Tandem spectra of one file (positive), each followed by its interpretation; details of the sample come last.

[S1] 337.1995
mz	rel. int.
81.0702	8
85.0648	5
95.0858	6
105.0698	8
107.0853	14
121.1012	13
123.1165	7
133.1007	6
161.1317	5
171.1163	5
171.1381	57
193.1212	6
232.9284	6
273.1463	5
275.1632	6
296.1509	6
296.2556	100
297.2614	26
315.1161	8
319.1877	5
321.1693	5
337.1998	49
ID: Small ions: 133.1007 C10H13+, 123.1165 C9H15+, 121.1012 C9H13+, 107.0853 C8H11+, 105.0698 C8H9+, 95.0858 C7H11+, 81.0702 C6H9+. Retention time: 517 s.

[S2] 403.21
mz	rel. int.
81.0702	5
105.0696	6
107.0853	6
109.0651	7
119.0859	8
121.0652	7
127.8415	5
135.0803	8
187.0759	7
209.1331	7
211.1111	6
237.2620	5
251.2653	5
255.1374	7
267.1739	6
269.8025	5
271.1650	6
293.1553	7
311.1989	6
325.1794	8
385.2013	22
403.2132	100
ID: Small ions: 119.0859 C9H11+, 107.0853 C8H11+, 105.0696 C8H9+, 81.0702 C6H9+. Retention time: 474 s.

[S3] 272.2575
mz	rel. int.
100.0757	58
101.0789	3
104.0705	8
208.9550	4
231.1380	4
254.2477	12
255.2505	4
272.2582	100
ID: Small ions: 104.0705 C4H10NO2+. Retention time: 544 s.

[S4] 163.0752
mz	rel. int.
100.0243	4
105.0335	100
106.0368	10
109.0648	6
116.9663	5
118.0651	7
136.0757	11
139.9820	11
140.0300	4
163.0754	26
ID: Small ions: 118.0651 C8H8N+. Retention time: 440 s.

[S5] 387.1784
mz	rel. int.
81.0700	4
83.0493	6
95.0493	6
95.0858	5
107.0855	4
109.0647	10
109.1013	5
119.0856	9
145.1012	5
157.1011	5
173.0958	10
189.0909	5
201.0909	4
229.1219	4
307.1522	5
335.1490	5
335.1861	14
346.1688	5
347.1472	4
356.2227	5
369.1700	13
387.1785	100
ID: Small ions: 157.1011 C12H13+, 145.1012 C11H13+, 119.0856 C9H11+, 109.1013 C8H13+, 107.0855 C8H11+, 95.0858 C7H11+, 81.0700 C6H9+. Retention time: 396 s.

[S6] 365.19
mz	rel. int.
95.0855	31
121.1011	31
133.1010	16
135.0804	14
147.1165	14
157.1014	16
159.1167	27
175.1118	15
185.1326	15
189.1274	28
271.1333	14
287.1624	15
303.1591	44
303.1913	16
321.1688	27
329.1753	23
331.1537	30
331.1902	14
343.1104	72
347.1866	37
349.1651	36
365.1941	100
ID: Reads as metal adduct ion. Estimated probability 0.53. Retention time: 450 s.

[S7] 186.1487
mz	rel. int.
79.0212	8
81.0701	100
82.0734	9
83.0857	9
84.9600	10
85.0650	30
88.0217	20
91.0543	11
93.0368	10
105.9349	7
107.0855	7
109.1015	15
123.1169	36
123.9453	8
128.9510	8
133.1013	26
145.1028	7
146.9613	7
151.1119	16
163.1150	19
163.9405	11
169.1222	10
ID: Small ions: 123.1169 C9H15+, 109.1015 C8H13+, 83.0857 C6H11+, 81.0701 C6H9+. Retention time: 407 s.

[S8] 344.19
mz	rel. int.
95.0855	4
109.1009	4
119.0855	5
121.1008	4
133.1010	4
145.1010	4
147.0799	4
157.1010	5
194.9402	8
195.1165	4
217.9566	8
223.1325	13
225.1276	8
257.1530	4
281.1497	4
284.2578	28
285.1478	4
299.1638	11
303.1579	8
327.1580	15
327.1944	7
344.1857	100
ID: Small ions: 157.1010 C12H13+, 145.1010 C11H13+, 133.1010 C10H13+, 121.1008 C9H13+, 119.0855 C9H11+, 109.1009 C8H13+, 95.0855 C7H11+. Retention time: 423 s.

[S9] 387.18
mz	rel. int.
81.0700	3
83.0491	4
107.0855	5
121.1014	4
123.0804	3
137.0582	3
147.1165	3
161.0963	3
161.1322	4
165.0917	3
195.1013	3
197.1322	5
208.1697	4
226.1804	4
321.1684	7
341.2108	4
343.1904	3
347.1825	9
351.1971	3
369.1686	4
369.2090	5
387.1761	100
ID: Small ions: 161.1322 C12H17+, 147.1165 C11H15+, 121.1014 C9H13+, 107.0855 C8H11+, 81.0700 C6H9+. Retention time: 455 s.

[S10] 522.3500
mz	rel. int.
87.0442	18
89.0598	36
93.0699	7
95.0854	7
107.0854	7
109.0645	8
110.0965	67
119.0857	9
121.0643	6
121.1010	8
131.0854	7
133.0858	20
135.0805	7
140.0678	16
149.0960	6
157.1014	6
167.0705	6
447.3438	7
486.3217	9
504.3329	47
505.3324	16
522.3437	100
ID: Small ions: 157.1014 C12H13+, 131.0854 C10H11+, 121.1010 C9H13+, 119.0857 C9H11+, 110.0965 C7H12N+, 107.0854 C8H11+, 95.0854 C7H11+, 93.0699 C7H9+, 89.0598 C4H9O2+, 87.0442 C4H7O2+. Retention time: 398 s.

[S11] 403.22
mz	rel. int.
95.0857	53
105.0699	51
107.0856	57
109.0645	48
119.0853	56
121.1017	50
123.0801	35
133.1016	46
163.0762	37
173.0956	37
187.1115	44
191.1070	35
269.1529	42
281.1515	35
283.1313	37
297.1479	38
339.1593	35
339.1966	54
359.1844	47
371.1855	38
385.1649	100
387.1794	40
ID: Small ions: 133.1016 C10H13+, 121.1017 C9H13+, 119.0853 C9H11+, 107.0856 C8H11+, 105.0699 C8H9+, 95.0857 C7H11+. Retention time: 427 s.

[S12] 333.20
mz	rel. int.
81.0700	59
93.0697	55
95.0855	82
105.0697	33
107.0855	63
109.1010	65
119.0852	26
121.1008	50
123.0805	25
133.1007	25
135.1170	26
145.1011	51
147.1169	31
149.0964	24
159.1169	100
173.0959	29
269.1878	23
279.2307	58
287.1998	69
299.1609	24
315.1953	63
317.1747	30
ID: Small ions: 159.1169 C12H15+, 147.1169 C11H15+, 145.1011 C11H13+, 135.1170 C10H15+, 133.1007 C10H13+, 121.1008 C9H13+, 119.0852 C9H11+, 109.1010 C8H13+, 107.0855 C8H11+, 105.0697 C8H9+, 95.0855 C7H11+, 93.0697 C7H9+, 81.0700 C6H9+. Retention time: 529 s.

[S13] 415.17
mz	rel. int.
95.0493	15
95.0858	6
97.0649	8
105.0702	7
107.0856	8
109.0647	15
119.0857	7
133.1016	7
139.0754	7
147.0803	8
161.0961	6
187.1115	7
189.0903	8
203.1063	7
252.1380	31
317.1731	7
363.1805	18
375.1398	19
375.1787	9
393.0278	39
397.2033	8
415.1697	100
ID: Small ions: 133.1016 C10H13+, 119.0857 C9H11+, 107.0856 C8H11+, 105.0702 C8H9+, 95.0858 C7H11+. Retention time: 395 s.

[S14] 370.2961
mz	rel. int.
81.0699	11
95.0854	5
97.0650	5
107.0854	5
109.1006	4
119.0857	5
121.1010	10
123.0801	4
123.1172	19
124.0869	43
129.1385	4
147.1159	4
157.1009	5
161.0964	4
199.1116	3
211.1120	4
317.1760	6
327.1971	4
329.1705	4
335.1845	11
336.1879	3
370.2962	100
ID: Small ions: 157.1009 C12H13+, 129.1385 C7H17N2+, 123.1172 C9H15+, 121.1010 C9H13+, 119.0857 C9H11+, 107.0854 C8H11+, 95.0854 C7H11+, 81.0699 C6H9+. Retention time: 456 s.

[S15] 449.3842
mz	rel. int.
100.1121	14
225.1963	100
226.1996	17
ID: The ion at 225.1963 would be the monomer if this is a proton-bound dimer. Small ions: 100.1121 C6H14N+. Retention time: 511 s.

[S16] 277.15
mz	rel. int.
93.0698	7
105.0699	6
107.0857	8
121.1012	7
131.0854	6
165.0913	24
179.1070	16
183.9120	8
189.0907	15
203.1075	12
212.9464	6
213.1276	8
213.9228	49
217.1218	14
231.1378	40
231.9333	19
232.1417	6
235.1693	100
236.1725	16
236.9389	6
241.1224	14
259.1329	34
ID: No confident match or formula. Retention time: 544 s.

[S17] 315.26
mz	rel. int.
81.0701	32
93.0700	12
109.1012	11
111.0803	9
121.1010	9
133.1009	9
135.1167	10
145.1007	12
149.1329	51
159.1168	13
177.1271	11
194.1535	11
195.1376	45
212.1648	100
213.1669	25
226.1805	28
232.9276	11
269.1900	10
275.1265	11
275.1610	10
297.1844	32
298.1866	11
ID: Small ions: 109.1012 C8H13+, 93.0700 C7H9+, 81.0701 C6H9+. Retention time: 501 s.

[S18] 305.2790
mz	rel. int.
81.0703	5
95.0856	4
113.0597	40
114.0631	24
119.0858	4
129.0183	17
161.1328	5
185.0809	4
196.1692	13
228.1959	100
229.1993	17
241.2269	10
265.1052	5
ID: Not annotated. Retention time: 516 s.

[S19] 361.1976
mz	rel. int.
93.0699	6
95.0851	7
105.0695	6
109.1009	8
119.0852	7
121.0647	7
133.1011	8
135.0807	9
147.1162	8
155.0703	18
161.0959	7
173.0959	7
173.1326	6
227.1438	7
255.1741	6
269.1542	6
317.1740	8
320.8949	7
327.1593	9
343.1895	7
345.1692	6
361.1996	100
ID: Small ions: 173.1326 C13H17+, 133.1011 C10H13+, 119.0852 C9H11+, 109.1009 C8H13+, 105.0695 C8H9+, 95.0851 C7H11+, 93.0699 C7H9+. Retention time: 488 s.

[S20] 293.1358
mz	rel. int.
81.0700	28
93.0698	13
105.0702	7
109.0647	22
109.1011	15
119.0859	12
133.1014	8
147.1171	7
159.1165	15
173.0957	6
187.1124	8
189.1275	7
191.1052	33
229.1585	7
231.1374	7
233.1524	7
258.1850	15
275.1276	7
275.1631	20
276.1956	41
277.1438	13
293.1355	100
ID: Small ions: 159.1165 C12H15+, 147.1171 C11H15+, 133.1014 C10H13+, 119.0859 C9H11+, 109.1011 C8H13+, 105.0702 C8H9+, 93.0698 C7H9+, 81.0700 C6H9+. Retention time: 445 s.

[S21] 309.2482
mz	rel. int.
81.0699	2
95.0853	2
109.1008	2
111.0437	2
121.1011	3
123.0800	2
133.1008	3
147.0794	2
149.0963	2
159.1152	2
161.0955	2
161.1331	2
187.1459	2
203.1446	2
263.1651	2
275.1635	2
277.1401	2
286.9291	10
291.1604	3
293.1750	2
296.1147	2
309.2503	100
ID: Small ions: 109.1008 C8H13+, 95.0853 C7H11+, 81.0699 C6H9+. Retention time: 491 s.

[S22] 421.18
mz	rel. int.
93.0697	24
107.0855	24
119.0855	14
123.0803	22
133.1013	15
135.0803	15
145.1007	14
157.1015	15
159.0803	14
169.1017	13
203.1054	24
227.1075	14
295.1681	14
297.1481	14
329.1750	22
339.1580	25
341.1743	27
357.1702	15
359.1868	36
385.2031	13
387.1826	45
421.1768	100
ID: Small ions: 169.1017 C13H13+, 157.1015 C12H13+, 145.1007 C11H13+, 133.1013 C10H13+, 119.0855 C9H11+, 107.0855 C8H11+, 93.0697 C7H9+. Retention time: 409 s.

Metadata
Source given for the study: environmental samples
Instrument: Q Exactive
Preparation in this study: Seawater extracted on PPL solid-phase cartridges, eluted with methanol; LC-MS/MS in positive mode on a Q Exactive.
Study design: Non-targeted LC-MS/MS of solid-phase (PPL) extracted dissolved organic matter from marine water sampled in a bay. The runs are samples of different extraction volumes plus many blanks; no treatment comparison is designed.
Material: seawater dissolved organic matter
Extract: PPL solid-phase extraction
Method: positive mode
Dataset: Marine DOM Hawaii K-Bay Survey
Keywords: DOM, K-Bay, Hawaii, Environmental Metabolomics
